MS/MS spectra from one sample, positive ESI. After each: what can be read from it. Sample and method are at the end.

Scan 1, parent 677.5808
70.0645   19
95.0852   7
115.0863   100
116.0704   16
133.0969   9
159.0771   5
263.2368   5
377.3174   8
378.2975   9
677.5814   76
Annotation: Tentatively CCCCCC=CCC=CCCCCCCCCCC(=O)OC(CCCCCCCC)CCCCCCC(=O)NC(CCCN)C(=O)O or a related isomer (C41H76N2O5, [M+H]+). RT 16.1 min.
Structure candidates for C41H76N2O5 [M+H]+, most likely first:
CCCCCCCCC=CCCCCCCCC(=O)OC(C=CCCCCCCCC)CCCCCCC(=O)NC(CCCN)C(=O)O, p=18%
CCCCCC=CCC=CCCCCCCCC(=O)OC(CCCCCCCCC)CCCCCCCC(=O)NC(CCCN)C(=O)O, p=6%
CCCCCC=CCC=CCCCCCCCCCC(=O)OC(CCCCCCCC)CCCCCCC(=O)NC(CCCN)C(=O)O, p=4%
CCCCCCC=CCC=CCCCCCCCC(=O)OC(CCCCCCCC)CCCCCCCC(=O)NC(CCCN)C(=O)O, p=4%
CCCCCCC=CCC=CCCCCCCCCCC(=O)OC(CCCCCCC)CCCCCCC(=O)NC(CCCN)C(=O)O, p=4%
something else, p=64%
Peak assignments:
677.5814 C41H77N2O5+ (precursor)
377.3174 C23H41N2O2+
263.2368 C18H31O+
159.0771 C6H11N2O3+
133.0969 C5H13N2O2+
116.0704 C5H10NO2+
115.0863 C5H11N2O+
95.0852 C7H11+
70.0645 C4H8N+

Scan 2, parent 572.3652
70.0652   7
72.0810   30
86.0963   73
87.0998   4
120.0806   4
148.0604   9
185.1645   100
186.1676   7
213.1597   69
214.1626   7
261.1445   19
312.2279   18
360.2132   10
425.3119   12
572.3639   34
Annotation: Tentative composition C27H50N5O8+. RT 6.0 min.
Structure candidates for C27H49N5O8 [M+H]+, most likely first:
CC(C)CC(N)C(=O)NC(C(=O)NC(CC(=O)O)C(=O)NC(CC(C)C)C(=O)NC(CC(C)C)C(=O)O)C(C)C, p=11%
CCC(C)C(N)C(=O)NC(C(=O)NC(CC(=O)O)C(=O)NC(C(=O)NC(C(=O)O)C(C)CC)C(C)CC)C(C)C, p=7%
CCC(C)C(NC(=O)C(CC(C)C)NC(=O)C(NC(=O)C(N)CCC(=O)O)C(C)C)C(=O)NC(C(=O)O)C(C)C, p=5%
CCC(C)C(NC(=O)C(NC(=O)C(CC(=O)O)NC(=O)C(NC(=O)C(N)CC(C)C)C(C)C)C(C)CC)C(=O)O (in silico), p=3%
something else, p=74%
Peak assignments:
572.3639 C27H50N5O8+ (precursor)
360.2132 C16H30N3O6+
312.2279 C16H30N3O3+
261.1445 C11H21N2O5+
213.1597 C11H21N2O2+
185.1645 C10H21N2O+
148.0604 C5H10NO4+
120.0806 C8H10N+
86.0963 C5H12N+
72.0810 C4H10N+
70.0652 C4H8N+

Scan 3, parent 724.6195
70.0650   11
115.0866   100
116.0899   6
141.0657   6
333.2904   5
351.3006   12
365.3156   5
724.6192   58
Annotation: Small ions: 141.0657 C6H9N2O2+, 115.0866 C5H11N2O+, 70.0650 C4H8N+. Ranked ion formulas (unconfirmed): C42H82N3O6+ 0.27. RT 15.7 min.

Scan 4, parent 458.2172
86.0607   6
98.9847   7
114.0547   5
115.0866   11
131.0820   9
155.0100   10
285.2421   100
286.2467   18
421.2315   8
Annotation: Small ions: 131.0820 C5H11N2O2+, 115.0866 C5H11N2O+, 114.0547 C5H8NO2+, 86.0607 C4H8NO+. RT 11.4 min.

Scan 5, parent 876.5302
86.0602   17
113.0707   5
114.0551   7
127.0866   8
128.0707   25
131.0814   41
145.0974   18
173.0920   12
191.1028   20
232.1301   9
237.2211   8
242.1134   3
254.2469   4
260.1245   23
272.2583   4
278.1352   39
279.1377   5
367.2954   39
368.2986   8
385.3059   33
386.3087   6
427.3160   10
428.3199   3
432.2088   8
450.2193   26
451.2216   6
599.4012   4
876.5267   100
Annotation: C40H74N7O14+; most likely C40H73N7O14 as [M+H]+. No structure assigned. RT 11.6 min.
Structure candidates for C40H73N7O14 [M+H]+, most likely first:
CCCCCCCCCCCCCC(O)CC(=O)NC(CCCN(O)C(C)=O)C(=O)NC(CCCN(O)C(C)=O)C(=O)NC(CO)C(=O)NC(CCCN(O)C(C)=O)C(=O)O (in silico), p=20%
something else, p=80%
Peak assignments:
876.5267 C40H74N7O14+ (precursor)
427.3160 C23H43N2O5+
367.2954 C21H39N2O3+
272.2583 C16H34NO2+
254.2469 C16H32NO+
242.1134 C10H16N3O4+
237.2211 C16H29O+
191.1028 C7H15N2O4+
173.0920 C7H13N2O3+
145.0974 C6H13N2O2+
131.0814 C5H11N2O2+
128.0707 C6H10NO2+
127.0866 C6H11N2O+
114.0551 C5H8NO2+
113.0707 C5H9N2O+
86.0602 C4H8NO+

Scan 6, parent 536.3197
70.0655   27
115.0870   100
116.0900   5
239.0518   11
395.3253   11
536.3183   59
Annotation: Small ions: 115.0870 C5H11N2O+, 70.0655 C4H8N+. Commonly read as 70.0655 (proline immonium), though other structures fit. RT 11.7 min.

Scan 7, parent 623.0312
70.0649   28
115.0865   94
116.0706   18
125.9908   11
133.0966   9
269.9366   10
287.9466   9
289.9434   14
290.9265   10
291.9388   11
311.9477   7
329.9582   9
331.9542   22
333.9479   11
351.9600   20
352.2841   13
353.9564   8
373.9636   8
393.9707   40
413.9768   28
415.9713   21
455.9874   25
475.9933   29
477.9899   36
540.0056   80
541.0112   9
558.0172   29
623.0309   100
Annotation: Small ions: 133.0966 C5H13N2O2+, 116.0706 C5H10NO2+, 115.0865 C5H11N2O+, 70.0649 C4H8N+. Commonly read as 70.0649 (proline immonium), though other structures fit. RT 16.4 min.

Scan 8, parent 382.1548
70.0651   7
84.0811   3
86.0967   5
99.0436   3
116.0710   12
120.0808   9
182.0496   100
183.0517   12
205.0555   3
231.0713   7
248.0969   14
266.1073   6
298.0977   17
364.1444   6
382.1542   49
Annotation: C16H24N5O4S+; most likely C16H23N5O4S as [M+H]+. No structure assigned. RT 6.6 min.
Structure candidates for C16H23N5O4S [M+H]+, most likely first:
CSc1nc(NCC=C(C)CO)c2ncn(C3CC(O)C(CO)O3)c2n1 (in silico), p=20%
something else, p=80%
Peak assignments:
382.1542 C16H24N5O4S+ (precursor)
364.1444 C16H22N5O3S+ (H2O lost)
298.0977 C11H16N5O3S+ (C5H8O lost)
266.1073 C11H16N5OS+
248.0969 C11H14N5S+
182.0496 C6H8N5S+
120.0808 C8H10N+
116.0710 C5H10NO2+
86.0967 C5H12N+
70.0651 C4H8N+

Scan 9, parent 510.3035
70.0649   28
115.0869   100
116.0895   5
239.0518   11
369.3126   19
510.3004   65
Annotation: Small ions: 115.0869 C5H11N2O+, 70.0649 C4H8N+. Commonly read as 70.0649 (proline immonium), though other structures fit. RT 11.3 min.

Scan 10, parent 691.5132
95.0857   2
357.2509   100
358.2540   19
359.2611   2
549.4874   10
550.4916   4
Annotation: Tentative composition C40H68N4NaO4+. This ion alone may not settle the call. RT 13.1 min.

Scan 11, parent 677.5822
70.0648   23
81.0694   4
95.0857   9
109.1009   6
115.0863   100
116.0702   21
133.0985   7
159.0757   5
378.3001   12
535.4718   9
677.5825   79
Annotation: Tentatively CCCCCC=CCC=CCCCCCCCCCC(=O)OC(CCCCCCCC)CCCCCCC(=O)NC(CCCN)C(=O)O or a related isomer (C41H76N2O5, [M+H]+). RT 15.7 min.
Structure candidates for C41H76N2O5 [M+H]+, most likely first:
CCCCCCCCC=CCCCCCCCC(=O)OC(C=CCCCCCCCC)CCCCCCC(=O)NC(CCCN)C(=O)O, p=18%
CCCCCC=CCC=CCCCCCCCC(=O)OC(CCCCCCCCC)CCCCCCCC(=O)NC(CCCN)C(=O)O, p=6%
CCCCCC=CCC=CCCCCCCCCCC(=O)OC(CCCCCCCC)CCCCCCC(=O)NC(CCCN)C(=O)O, p=4%
CCCCCCC=CCC=CCCCCCCCC(=O)OC(CCCCCCCC)CCCCCCCC(=O)NC(CCCN)C(=O)O, p=4%
CCCCCCC=CCC=CCCCCCCCCCC(=O)OC(CCCCCCC)CCCCCCC(=O)NC(CCCN)C(=O)O, p=4%
something else, p=64%
Peak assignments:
677.5825 C41H77N2O5+ (precursor)
535.4718 C34H63O4+
378.3001 C23H40NO3+
159.0757 C6H11N2O3+
116.0702 C5H10NO2+
115.0863 C5H11N2O+
109.1009 C8H13+
95.0857 C7H11+
81.0694 C6H9+
70.0648 C4H8N+

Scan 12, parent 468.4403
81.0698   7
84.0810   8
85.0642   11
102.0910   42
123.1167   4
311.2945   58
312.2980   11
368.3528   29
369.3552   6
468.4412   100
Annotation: Tentatively CCCCCCCCCCCCCCCCCC(=O)OCCN1C(C)(C)CC(O)CC1(C)C or a related isomer (C29H57NO3, [M+H]+). Class: Fatty Acyls. RT 16.4 min.
Structure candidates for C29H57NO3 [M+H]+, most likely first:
CCCCCCCCCCCCCCCCCC(=O)OCCN1C(C)(C)CC(O)CC1(C)C, p=59%
something else, p=41%
Peak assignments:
468.4412 C29H58NO3+ (precursor)
368.3528 C23H46NO2+
311.2945 C20H39O2+
123.1167 C9H15+
102.0910 C5H12NO+
85.0642 C5H9O+
84.0810 C5H10N+
81.0698 C6H9+

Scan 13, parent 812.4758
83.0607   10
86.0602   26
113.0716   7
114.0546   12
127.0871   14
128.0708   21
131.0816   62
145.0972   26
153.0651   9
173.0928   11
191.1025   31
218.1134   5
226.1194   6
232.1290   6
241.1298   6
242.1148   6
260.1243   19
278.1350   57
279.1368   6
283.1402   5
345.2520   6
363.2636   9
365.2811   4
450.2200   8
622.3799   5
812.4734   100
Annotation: Small ions: 145.0972 C6H13N2O2+, 131.0816 C5H11N2O2+, 128.0708 C6H10NO2+, 127.0871 C6H11N2O+, 114.0546 C5H8NO2+, 86.0602 C4H8NO+, 83.0607 C4H7N2+. RT 11.4 min.

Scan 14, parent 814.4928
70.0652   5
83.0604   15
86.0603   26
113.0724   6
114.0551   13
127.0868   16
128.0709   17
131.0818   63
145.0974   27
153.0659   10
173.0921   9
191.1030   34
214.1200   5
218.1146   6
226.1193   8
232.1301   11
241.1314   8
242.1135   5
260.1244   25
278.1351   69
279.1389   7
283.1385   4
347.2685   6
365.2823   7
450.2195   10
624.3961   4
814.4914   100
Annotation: Small ions: 173.0921 C7H13N2O3+, 153.0659 C7H9N2O2+, 145.0974 C6H13N2O2+, 131.0818 C5H11N2O2+, 128.0709 C6H10NO2+, 127.0868 C6H11N2O+, 114.0551 C5H8NO2+, 86.0603 C4H8NO+, 83.0604 C4H7N2+, 70.0652 C4H8N+. RT 12.1 min.

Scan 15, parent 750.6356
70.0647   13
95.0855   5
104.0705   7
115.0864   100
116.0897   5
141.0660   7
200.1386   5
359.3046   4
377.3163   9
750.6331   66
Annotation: Small ions: 141.0660 C6H9N2O2+, 115.0864 C5H11N2O+, 104.0705 C4H10NO2+, 70.0647 C4H8N+. Ranked ion formulas (unconfirmed): C44H84N3O6+ 0.13. RT 16.3 min.

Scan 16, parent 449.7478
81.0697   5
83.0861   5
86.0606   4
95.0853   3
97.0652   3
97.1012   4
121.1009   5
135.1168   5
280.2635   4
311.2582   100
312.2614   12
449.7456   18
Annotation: Small ions: 135.1168 C10H15+, 121.1009 C9H13+, 83.0861 C6H11+. RT 11.5 min.

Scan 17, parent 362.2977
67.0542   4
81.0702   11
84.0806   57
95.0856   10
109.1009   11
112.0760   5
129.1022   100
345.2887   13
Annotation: Small ions: 129.1022 C6H13N2O+, 109.1009 C8H13+, 95.0856 C7H11+, 84.0806 C5H10N+, 81.0702 C6H9+. Commonly read as 84.0806 (lysine or pipecolate immonium), though other structures fit. RT 14.8 min.

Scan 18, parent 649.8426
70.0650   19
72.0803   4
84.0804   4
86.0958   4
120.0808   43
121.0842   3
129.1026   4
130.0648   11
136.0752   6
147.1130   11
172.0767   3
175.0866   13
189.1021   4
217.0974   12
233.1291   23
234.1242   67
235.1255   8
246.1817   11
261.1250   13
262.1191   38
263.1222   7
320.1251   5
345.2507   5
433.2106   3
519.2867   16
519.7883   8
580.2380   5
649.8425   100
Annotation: Small ions: 147.1130 C6H15N2O2+, 130.0648 C9H8N+, 129.1026 C6H13N2O+, 120.0808 C8H10N+, 86.0958 C5H12N+, 84.0804 C5H10N+, 72.0803 C4H10N+, 70.0650 C4H8N+. Commonly read as 130.0648 (indole methylene), 120.0808 (phenylalanine immonium), 70.0650 (proline immonium), though other structures fit. RT 8.0 min.

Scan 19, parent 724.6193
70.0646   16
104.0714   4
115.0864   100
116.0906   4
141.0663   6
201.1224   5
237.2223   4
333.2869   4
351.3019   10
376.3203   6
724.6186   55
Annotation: Small ions: 141.0663 C6H9N2O2+, 115.0864 C5H11N2O+, 70.0646 C4H8N+. Commonly read as 70.0646 (proline immonium), though other structures fit. RT 16.3 min.

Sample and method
Organism or sample type: Vibrio coralliilyticus
Acquired on: impact II
Preparation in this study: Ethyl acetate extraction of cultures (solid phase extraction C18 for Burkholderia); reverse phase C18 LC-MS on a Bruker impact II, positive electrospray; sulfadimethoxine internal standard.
Material: bacterial culture from coral isolate
Extract: fresh (wet) material
